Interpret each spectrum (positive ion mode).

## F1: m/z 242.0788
(57.0704 139) = C4H9+ loss of C8H4NNaO3
(67.0547 146) = C5H7+ loss of C7H6NNaO3
(69.0703 122) = C5H9+ loss of C7H4NNaO3
(81.0701 172) = C6H9+ loss of C6H4NNaO3
(83.0856 54) = C6H11+ loss of C6H2NNaO3
(93.0699 73) = C7H9+ loss of C5H4NNaO3
(95.0855 159) = C7H11+ loss of C5H2NNaO3
(99.0441 48) = C5H7O2+ loss of C7H6NNaO
(107.0858 57) = C8H11+ loss of C4H2NNaO3
(109.1012 135)
(121.1011 117) = C9H13+ loss of C3NNaO3
(136.9542 46)
(177.9560 193)
(194.9432 62)
(195.9669 53)
(197.0112 65)
(205.1949 47)
(242.0788 1000) = precursor
Annotation: The ion is C12H13NNaO3+. Another ion of the same compound would help confirm this. Estimated probability 0.97. RT 1.4 min.

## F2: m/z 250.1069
(59.0496 263) = C3H7O+ loss of C10H9NO3
(97.0647 36) = C6H9O+ loss of C7H7NO3
(101.0598 46) = C5H9O2+ loss of C8H7NO2
(115.0755 35) = C6H11O2+ loss of C7H5NO2
(117.0910 53)
(178.0862 88) = C10H12NO2+ loss of C3H4O2
(185.9279 54)
(203.9387 107)
(204.0660 63) = C11H10NO3+ loss of C2H6O
(206.0813 57) = C11H12NO3+ loss of C2H4O
(208.9430 93)
(218.0816 37) = C12H12NO3+ loss of CH4O
(222.1130 143) = C12H16NO3+ loss of CO
(223.1151 16)
(226.9541 138)
(232.0975 56) = C13H14NO3+ loss of H2O
(232.9280 19)
(250.1073 1000) = precursor
Annotation: Tentative composition C13H16NO4+. Estimated probability 0.61. RT 1.7 min.

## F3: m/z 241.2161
(57.0704 483) = C4H9+ loss of C11H20O2
(67.0546 273) = C5H7+ loss of C10H22O2
(69.0703 661) = C5H9+ loss of C10H20O2
(81.0701 638) = C6H9+ loss of C9H20O2
(83.0858 445) = C6H11+ loss of C9H18O2
(95.0858 720) = C7H11+ loss of C8H18O2
(97.0649 239) = C6H9O+ loss of C9H20O
(97.1014 435) = C7H13+ loss of C8H16O2
(105.0338 237)
(107.0859 240) = C8H11+ loss of C7H18O2
(109.1015 616) = C8H13+ loss of C7H16O2
(121.1013 594) = C9H13+ loss of C6H16O2
(135.1169 741)
(149.1333 244)
(177.9561 692)
(194.9433 1000)
(217.9600 836)
(241.2165 621) = precursor
Annotation: The ion is C15H29O2+. Estimated probability 0.99. RT 1.3 min.

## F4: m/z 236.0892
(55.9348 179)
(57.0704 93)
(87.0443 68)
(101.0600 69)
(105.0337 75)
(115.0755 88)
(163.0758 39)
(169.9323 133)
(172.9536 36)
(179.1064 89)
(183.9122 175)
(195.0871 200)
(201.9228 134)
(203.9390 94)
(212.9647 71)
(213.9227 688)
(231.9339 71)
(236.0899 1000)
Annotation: Low-mass fragments fit 115.0755 C6H11O2+, 101.0600 C5H9O2+, 87.0443 C4H7O2+, 57.0704 C4H9+. RT 1.6 min.

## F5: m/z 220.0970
(59.0496 8) = C3H7O+ loss of C9H7NO2
(87.0444 24) = C4H7O2+ loss of C8H7NO
(90.9768 41)
(105.0335 37) = C7H5O+ loss of C5H9NO2
(148.0756 45) = C9H10NO+ loss of C3H4O2
(172.0757 13) = C11H10NO+ loss of CH4O2
(174.0919 28) = C11H12NO+ loss of CH2O2
(174.9847 14)
(176.0711 27) = C10H10NO2+ loss of C2H4O
(178.0866 30) = C10H12NO2+ loss of C2H2O
(185.0824 48)
(186.0903 142)
(192.0651 18) = C10H10NO3+ loss of C2H4
(192.1019 95) = C11H14NO2+ loss of CO
(196.9396 22)
(197.0124 22)
(202.0863 48) = C12H12NO2+ loss of H2O
(220.0971 1000) = precursor
Annotation: The ion is C12H14NO3+. Estimated probability 0.99. RT 1.3 min.

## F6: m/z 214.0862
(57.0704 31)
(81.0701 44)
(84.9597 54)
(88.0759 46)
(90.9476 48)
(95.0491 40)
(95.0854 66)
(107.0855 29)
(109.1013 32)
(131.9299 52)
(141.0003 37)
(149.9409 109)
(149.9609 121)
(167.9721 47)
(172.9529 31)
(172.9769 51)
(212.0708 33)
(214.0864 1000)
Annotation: Low-mass fragments fit 88.0759 C4H10NO+, 81.0701 C6H9+, 57.0704 C4H9+. RT 1.3 min.

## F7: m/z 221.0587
(58.0656 20)
(59.0495 44)
(75.0442 21)
(87.0440 62)
(90.9766 109)
(103.0388 42)
(105.0336 89)
(108.0682 21)
(119.0493 22)
(163.0757 21)
(174.9848 45)
(178.1239 27)
(185.0822 134) = C10H9N4+ loss of HCl
(186.0899 417) = C10H10N4+•
(187.0935 42)
(192.1019 20)
(197.0117 23)
(221.0588 1000) = precursor
Annotation: Tentative composition C10H10ClN4+. This spectrum alone may not be enough to confirm it. Estimated probability 0.82. RT 1.4 min.
Structure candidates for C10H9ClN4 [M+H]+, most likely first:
4-N-(5-chloropyrimidin-2-yl)benzene-1,4-diamine, Nc1ccc(Nc2ncc(Cl)cn2)cc1 (0.19)
Nc1ccc(Nc2nccc(Cl)n2)cc1 (in silico) (0.08)
something else (0.73)

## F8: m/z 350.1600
(90.9766 46)
(102.9826 36)
(149.0599 35) = C9H9O2+
(155.0469 47)
(163.0994 206) = C10H13NO+•
(200.1074 62) = C13H14NO+ loss of C5H10O5
(204.0655 230) = C11H10NO3+ loss of C7H14O3
(228.1020 66) = C14H14NO2+ loss of C4H10O4
(244.0963 313) = C14H14NO3+ loss of C4H10O3
(270.0895 39)
(272.0908 531) = C15H14NO4+ loss of C3H10O2
(273.0934 46)
(276.1229 39) = C15H18NO4+ loss of C3H6O2
(290.1411 46)
(304.1168 245) = C16H18NO5+ loss of C2H6O
(307.0826 55)
(318.1338 267) = C17H20NO5+ loss of CH4O
(350.1594 1000) = precursor
Annotation: Likely formula C18H23NO6 ([M+H]+, ion C18H24NO6+). Estimated probability 0.83. RT 1.6 min.
Structure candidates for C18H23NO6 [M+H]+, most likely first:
CCOC(=O)C1(C#N)C(c2ccccc2)C(OC)(OC)C1(OC)OC (0.29)
something else (0.71)

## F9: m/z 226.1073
(59.0497 195) = C3H7O+ loss of C8H9NO3
(81.0336 236) = C5H5O+ loss of C6H11NO3
(84.9598 618)
(85.0649 222) = C5H9O+ loss of C6H7NO3
(95.0855 194) = C7H11+ loss of C4H5NO4
(98.0602 167) = C5H8NO+ loss of C6H8O3
(101.0597 555) = C5H9O2+ loss of C6H7NO2
(105.0334 147) = C7H5O+ loss of C4H11NO3
(109.1014 232) = C8H13+ loss of C3H3NO4
(113.0597 1000) = C6H9O2+ loss of C5H7NO2
(143.9964 311)
(161.9696 193)
(162.0074 749)
(163.0024 219)
(184.9695 413)
(203.9379 297)
(208.9437 172)
(226.1081 151) = precursor
Annotation: Tentative composition C11H16NO4+. Estimated probability 0.83. RT 1.6 min.

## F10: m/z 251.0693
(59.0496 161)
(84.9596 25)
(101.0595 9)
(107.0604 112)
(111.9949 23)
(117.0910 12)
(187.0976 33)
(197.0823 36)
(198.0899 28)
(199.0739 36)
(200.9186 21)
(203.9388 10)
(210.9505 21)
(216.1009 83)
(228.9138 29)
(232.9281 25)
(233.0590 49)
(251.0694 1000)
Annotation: Formula candidates: C11H12ClN4O+ 0.55. Top candidate: [M+H]+ of C11H11ClN4O. Under C11H12ClN4O+: assigned ions: 233.0590 C11H10ClN4+, 197.0823 C11H9N4+, 187.0976 C10H11N4+, 111.9949 C5H3ClN+, 107.0604 C6H7N2+, 59.0496 C3H7O+. Neutral losses: H2O to 233.0590. RT 1.2 min.

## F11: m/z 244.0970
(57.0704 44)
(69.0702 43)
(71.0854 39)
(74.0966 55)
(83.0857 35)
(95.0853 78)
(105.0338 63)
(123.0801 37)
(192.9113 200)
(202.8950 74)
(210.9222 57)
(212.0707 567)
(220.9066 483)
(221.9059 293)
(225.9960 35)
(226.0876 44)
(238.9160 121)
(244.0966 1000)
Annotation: Neutral losses: CH4O to 212.0707. Low-mass fragments fit 95.0853 C7H11+, 74.0966 C4H12N+, 69.0702 C5H9+, 57.0704 C4H9+. RT 1.5 min.

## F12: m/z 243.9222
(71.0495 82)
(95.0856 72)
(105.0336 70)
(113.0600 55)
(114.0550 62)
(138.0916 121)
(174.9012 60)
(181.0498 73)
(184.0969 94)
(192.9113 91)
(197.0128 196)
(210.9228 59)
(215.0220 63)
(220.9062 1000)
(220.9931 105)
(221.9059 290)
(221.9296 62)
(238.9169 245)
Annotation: No confident match or formula. RT 1.3 min.

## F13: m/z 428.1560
(177.0784 128) = C10H11NO2+•
(178.0864 1000) = C10H12NO2+
(179.0891 41)
(193.1093 67)
(209.1054 56)
(210.1113 58)
(366.1548 143) = C18H24NO7+ loss of CH2O3
(384.1645 139) = C18H26NO8+ loss of CO2
(428.1559 56) = precursor
Annotation: Tentative composition C19H26NO10+. Estimated probability 0.55. RT 1.5 min.

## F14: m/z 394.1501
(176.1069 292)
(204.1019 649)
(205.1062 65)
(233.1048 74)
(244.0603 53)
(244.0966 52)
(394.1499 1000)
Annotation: Formula candidates: C19H24NO8+ 0.62. Under C19H24NO8+: peaks explained: 244.0966 C14H14NO3+, 244.0603 C13H10NO4+, 204.1019 C12H14NO2+, 176.1069 C11H14NO+. RT 1.7 min.

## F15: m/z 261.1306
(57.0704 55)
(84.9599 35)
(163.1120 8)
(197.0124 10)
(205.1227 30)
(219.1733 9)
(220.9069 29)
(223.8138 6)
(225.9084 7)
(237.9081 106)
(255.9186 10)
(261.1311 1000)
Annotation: The ion is C10H22NaO6+. Another ion of the same compound would help confirm this. RT 1.2 min.

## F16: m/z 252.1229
(59.0496 21) = C3H7O+ loss of C10H11NO3
(99.9870 15)
(108.0684 8)
(117.9975 13)
(164.1071 21) = C10H14NO+ loss of C3H4O3
(175.0993 19) = C11H13NO+•
(176.1071 56) = C11H14NO+ loss of C2H4O3
(178.0862 29) = C10H12NO2+ loss of C3H6O2
(190.1227 61) = C12H16NO+ loss of CH2O3
(192.1020 56) = C11H14NO2+ loss of C2H4O2
(206.1178 114) = C12H16NO2+ loss of CH2O2
(207.1212 12)
(211.9279 7)
(216.1007 34)
(224.1283 181) = C12H18NO3+ loss of CO
(225.1312 16)
(252.1230 1000) = precursor
Annotation: Likely formula C13H17NO4 ([M+H]+, ion C13H18NO4+). Estimated probability 0.87. RT 1.3 min.

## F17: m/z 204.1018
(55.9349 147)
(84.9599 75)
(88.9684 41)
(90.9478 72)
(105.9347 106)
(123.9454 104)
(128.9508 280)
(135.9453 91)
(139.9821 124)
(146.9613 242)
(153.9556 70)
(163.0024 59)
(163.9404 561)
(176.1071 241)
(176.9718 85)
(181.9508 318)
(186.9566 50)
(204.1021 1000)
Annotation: Reads as inorganic or metal-containing ion. Estimated probability 0.80. RT 1.0 min.

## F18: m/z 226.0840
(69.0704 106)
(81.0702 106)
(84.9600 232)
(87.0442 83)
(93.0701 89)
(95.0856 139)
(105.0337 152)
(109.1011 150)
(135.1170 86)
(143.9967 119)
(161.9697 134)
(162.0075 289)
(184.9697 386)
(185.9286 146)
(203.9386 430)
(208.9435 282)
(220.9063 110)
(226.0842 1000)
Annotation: Low-mass fragments fit 95.0856 C7H11+, 93.0701 C7H9+, 87.0442 C4H7O2+, 81.0702 C6H9+, 69.0704 C5H9+. RT 1.3 min.

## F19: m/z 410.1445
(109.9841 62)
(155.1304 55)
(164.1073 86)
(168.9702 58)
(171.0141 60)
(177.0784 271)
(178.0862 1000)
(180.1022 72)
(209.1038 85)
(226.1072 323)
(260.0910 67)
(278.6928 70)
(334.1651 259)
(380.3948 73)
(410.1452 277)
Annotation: Formula candidates: C19H24NO9+ 0.89. Top candidate: [M+NH4]+ of C19H20O9. Under C19H24NO9+: main product ions: 260.0910 C14H14NO4+, 226.1072 C11H16NO4+, 180.1022 C10H14NO2+, 178.0862 C10H12NO2+, 171.0141 C3H7O8+, 164.1073 C10H14NO+. RT 1.4 min.

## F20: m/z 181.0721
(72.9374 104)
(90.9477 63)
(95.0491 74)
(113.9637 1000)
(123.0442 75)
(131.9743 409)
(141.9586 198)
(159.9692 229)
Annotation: Tentative composition C7H9N4O2+. This spectrum alone may not be enough to confirm it. Some main peaks are unassigned, so the spectrum may be mixed. RT 1.3 min.

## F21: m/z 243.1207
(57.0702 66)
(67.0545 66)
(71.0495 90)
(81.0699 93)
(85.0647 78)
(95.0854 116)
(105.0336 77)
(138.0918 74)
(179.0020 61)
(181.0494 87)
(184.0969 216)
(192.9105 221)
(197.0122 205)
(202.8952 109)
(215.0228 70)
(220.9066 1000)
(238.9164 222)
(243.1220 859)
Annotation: Low-mass fragments fit 138.0918 C8H12NO+, 95.0854 C7H11+, 81.0699 C6H9+, 71.0495 C4H7O+, 67.0545 C5H7+, 57.0702 C4H9+. RT 1.3 min.

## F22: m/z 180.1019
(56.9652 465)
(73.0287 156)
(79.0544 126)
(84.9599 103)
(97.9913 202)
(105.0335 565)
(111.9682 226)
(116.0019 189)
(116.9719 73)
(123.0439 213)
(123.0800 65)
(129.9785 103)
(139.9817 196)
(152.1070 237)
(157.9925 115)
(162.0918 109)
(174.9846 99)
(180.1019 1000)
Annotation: Likely formula C10H13NO2 ([M+H]+, ion C10H14NO2+). RT 1.6 min.

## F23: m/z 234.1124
(174.0915 28) = C11H12NO+ loss of C2H4O2
(176.1070 138) = C11H14NO+ loss of C2H2O2
(204.1020 557) = C12H14NO2+ loss of CH2O
(205.1055 52)
(206.1176 88) = C12H16NO2+ loss of CO
(234.1125 1000) = precursor
Annotation: Likely formula C13H15NO3 ([M+H]+, ion C13H16NO3+). Estimated probability 0.76. RT 1.5 min.

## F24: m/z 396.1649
(101.0597 60) = C5H9O2+
(183.0659 60) = C9H11O4+
(200.1079 48) = C13H14NO+ loss of C6H12O7
(212.1084 47)
(228.1024 56) = C14H14NO2+ loss of C5H12O6
(230.1167 61) = C14H16NO2+ loss of C5H10O6
(246.1125 54) = C14H16NO3+ loss of C5H10O5
(256.0970 75)
(258.1474 56)
(274.1083 91) = C15H16NO4+ loss of C4H10O4
(274.1434 179) = C16H20NO3+ loss of C3H6O5
(288.1230 55) = C16H18NO4+ loss of C3H8O4
(302.1381 1000) = C17H20NO4+ loss of C2H6O4
(303.1409 186)
(334.1650 1000) = C18H24NO5+ loss of CH2O3
(335.1681 154)
(352.1765 65) = C18H26NO6+ loss of CO2
(396.1670 91) = precursor
Annotation: Likely formula C19H25NO8 ([M+H]+, ion C19H26NO8+). Estimated probability 0.74. RT 1.7 min.

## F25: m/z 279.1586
(57.0704 148) = C4H9+
(59.0496 308) = C3H7O+
(80.9481 130)
(84.9597 225)
(87.0441 203) = C4H7O2+ loss of C12H16O2
(101.0594 72) = C5H9O2+ loss of C11H14O2
(149.0234 1000) = C8H5O3+ loss of C8H18O
(150.0260 47)
(200.9183 225)
(214.9238 74)
(219.0571 54)
(228.9134 168)
(232.8776 47)
(237.9094 296)
(255.8754 59)
(256.8824 63)
(256.9086 169)
(274.9184 50)
Annotation: Likely formula C16H22O4 ([M+H]+, ion C16H23O4+). Likely class: Benzene and substituted derivatives. Estimated probability 0.82. RT 1.0 min.
Structure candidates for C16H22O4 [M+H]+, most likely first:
O=C1CCC2(CC1)OOC1(O2)C2CC3CC(C2)CC1C3 (0.12)
something else (0.88)

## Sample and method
Sample origin: Leptospira
MS platform: Q Exactive
Preparation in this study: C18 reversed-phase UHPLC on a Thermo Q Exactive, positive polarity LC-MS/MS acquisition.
Material: standard mix
Run type: standard
Method: C18 RP-UHPLC Q Exactive positive mode
